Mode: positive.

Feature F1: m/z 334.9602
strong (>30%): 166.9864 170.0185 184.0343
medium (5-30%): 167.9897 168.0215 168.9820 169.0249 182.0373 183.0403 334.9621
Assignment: Likely inorganic or metal-containing ion. A better scan would help confirm this. (p = 0.78). RT 894 s.

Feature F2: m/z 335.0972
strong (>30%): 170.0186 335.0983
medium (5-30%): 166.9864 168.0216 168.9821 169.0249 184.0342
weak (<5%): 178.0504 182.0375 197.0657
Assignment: By mass alone: 169.0249 C6H5N2O4+. RT 891 s.

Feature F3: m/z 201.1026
strong (>30%): 201.1028 [precursor]
medium (5-30%): 108.0450 [C6H6NO+ (loss of C6H7N)]
weak (<5%): 93.0580 94.0660 [C6H8N+] 109.0290 109.0481 184.0763 [C12H10NO+ (loss of NH3)]
Assignment: Tentatively 4,4`-Oxydianiline, Nc1ccc(Oc2ccc(N)cc2)cc1 or a related isomer (C12H12N2O, [M+H]+). Class: Benzene and substituted derivatives. (p = 0.63). RT 907 s.
Candidates for C12H12N2O [M+H]+, with the chance of each: 0.40 4,4`-Oxydianiline, Nc1ccc(Oc2ccc(N)cc2)cc1; 0.60 none of these

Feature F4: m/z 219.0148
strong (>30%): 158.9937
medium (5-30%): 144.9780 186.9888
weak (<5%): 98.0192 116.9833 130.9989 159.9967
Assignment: Losses from the precursor: CH4O to 186.9888, C2H4O2 to 158.9937. Ranked ion formulas (unconfirmed): C8H11O3S2+, score 0.85; C7H7O8+, score 0.15. If right, neutral C8H10O3S2, [M+H]+. Under C8H11O3S2+: peaks explained: 186.9888 C7H7O2S2+, 158.9937 C6H7OS2+, 144.9780 C5H5OS2+. RT 912 s.

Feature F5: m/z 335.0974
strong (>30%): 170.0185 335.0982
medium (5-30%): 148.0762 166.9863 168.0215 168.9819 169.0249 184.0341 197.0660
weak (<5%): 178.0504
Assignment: By mass alone: 169.0249 C6H5N2O4+. Ranked ion formulas (unconfirmed): C10H21N2NaO7P+, score 0.22. RT 918 s.

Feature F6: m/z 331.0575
strong (>30%): 165.0789 [C9H11NO2+•]
medium (5-30%): 121.0892 [C8H11N+•] 164.0710 [C9H10NO2+] 287.0679 [C15H15N2S2+ (loss of CO2)] 313.0474 [C16H13N2OS2+ (loss of H2O)] 331.0580 [precursor]
weak (<5%): 120.0815 136.0220 [C7H6NS+] 166.0827 254.0875
Assignment: Ion formula probably C16H15N2O2S2+. (p = 0.51). RT 912 s.

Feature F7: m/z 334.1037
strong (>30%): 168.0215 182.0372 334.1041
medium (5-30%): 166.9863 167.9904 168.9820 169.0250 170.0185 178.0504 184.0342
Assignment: Ranked ion formulas (unconfirmed): C15H16N3O6+, score 0.87. If right, neutral C15H15N3O6, [M+H]+. RT 892 s.

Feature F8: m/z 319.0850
strong (>30%): 168.0216 [C8H7ClNO+]
medium (5-30%): 178.0504 [C9H8NO3+] 301.9948 319.0849 [precursor]
weak (<5%): 57.0708 [C4H9+] 97.0656 99.0447 150.0554 151.0632 169.0250
Assignment: Ion formula probably C16H16ClN2O3+. (p = 0.51). RT 909 s.

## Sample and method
Sample: method: hydroxyl derivatization; run type: blank
Project: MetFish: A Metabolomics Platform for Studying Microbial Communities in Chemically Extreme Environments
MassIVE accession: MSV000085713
